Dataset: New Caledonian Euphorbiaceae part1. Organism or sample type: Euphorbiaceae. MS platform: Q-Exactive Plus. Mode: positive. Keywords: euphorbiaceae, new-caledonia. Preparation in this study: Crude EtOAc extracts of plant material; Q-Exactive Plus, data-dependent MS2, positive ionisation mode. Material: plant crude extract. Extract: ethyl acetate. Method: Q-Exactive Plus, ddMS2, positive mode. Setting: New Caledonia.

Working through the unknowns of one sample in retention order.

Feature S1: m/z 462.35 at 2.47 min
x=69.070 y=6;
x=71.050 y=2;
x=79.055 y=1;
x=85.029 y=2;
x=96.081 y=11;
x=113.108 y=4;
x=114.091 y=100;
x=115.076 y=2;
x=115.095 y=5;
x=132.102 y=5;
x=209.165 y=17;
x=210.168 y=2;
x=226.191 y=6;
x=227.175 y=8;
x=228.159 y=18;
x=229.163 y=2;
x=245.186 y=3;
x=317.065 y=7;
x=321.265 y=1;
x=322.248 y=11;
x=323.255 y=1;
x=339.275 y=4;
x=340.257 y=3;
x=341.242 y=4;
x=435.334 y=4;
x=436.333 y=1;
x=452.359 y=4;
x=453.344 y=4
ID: Small ions: 114.091 C6H12NO+, 96.081 C6H10N+, 69.070 C5H9+.

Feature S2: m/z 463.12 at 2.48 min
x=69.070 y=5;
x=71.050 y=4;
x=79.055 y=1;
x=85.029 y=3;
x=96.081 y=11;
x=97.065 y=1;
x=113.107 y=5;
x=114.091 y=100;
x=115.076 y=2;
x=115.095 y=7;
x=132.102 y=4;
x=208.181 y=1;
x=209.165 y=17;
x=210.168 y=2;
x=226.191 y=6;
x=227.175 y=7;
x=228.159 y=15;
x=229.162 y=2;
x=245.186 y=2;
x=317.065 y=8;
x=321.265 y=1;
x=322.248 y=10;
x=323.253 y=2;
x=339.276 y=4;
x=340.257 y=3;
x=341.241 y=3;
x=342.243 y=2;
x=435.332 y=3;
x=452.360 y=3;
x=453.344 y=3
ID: Small ions: 114.091 C6H12NO+, 96.081 C6H10N+, 69.070 C5H9+.

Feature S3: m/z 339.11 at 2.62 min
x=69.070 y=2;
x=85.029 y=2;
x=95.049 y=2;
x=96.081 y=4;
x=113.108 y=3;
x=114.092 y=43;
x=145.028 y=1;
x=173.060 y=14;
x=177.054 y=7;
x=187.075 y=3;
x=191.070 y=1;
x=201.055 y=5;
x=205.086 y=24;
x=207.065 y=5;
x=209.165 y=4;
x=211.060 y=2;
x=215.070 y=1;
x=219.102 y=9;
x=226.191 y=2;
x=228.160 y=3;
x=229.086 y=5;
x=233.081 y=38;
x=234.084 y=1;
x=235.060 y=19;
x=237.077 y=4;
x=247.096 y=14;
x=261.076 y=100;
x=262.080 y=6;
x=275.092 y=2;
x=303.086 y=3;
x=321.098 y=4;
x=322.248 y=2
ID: Small ions: 114.092 C6H12NO+.

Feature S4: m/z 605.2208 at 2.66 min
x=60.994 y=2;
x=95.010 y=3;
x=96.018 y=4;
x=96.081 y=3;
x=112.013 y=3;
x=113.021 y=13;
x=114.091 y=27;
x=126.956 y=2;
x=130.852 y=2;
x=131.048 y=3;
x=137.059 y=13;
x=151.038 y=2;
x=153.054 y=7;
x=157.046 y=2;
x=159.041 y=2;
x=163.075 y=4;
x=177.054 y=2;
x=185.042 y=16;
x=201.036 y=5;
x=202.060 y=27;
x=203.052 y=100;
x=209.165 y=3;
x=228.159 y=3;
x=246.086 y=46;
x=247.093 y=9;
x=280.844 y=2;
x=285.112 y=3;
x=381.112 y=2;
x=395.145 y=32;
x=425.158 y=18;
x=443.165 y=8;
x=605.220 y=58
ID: Small ions: 114.091 C6H12NO+.

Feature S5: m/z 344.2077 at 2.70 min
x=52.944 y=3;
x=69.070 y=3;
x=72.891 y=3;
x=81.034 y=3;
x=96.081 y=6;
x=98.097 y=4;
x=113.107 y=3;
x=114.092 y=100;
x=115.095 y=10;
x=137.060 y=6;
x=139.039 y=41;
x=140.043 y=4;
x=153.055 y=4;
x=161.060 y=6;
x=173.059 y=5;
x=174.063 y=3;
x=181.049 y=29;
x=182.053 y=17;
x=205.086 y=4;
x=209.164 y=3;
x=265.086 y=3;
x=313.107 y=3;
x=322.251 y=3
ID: Small ions: 114.092 C6H12NO+, 96.081 C6H10N+.

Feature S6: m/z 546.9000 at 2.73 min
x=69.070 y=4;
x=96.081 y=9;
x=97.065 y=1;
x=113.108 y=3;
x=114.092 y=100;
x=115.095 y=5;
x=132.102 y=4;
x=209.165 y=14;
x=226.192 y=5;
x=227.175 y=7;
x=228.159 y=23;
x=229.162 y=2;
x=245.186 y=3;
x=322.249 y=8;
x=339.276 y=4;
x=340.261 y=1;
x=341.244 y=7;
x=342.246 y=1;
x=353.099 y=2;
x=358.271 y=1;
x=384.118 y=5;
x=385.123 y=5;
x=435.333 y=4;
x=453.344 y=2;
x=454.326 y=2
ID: Small ions: 114.092 C6H12NO+, 96.081 C6H10N+.

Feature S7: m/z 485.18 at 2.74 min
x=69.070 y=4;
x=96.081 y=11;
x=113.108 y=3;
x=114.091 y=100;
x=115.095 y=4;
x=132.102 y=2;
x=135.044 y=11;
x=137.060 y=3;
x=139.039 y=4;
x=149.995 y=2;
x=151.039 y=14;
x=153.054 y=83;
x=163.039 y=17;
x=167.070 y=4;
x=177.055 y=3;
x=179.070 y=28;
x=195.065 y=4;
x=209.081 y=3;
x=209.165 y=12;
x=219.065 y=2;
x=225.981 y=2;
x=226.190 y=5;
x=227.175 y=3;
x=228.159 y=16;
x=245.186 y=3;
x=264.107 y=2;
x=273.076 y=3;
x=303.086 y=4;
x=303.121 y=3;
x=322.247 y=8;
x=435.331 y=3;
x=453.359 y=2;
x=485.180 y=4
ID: Small ions: 114.091 C6H12NO+, 96.081 C6H10N+.

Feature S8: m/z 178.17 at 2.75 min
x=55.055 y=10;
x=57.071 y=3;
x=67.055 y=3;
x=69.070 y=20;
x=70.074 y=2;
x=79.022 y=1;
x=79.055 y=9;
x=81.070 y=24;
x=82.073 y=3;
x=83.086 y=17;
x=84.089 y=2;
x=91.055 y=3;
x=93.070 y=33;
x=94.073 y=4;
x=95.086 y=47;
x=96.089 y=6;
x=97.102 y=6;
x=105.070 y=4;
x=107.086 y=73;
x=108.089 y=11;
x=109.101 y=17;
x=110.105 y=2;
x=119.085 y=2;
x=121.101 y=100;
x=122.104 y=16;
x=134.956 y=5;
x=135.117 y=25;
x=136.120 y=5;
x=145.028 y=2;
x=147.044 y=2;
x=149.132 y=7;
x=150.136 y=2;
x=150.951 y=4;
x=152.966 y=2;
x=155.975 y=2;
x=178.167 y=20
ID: Small ions: 149.132 C11H17+, 109.101 C8H13+, 107.086 C8H11+.
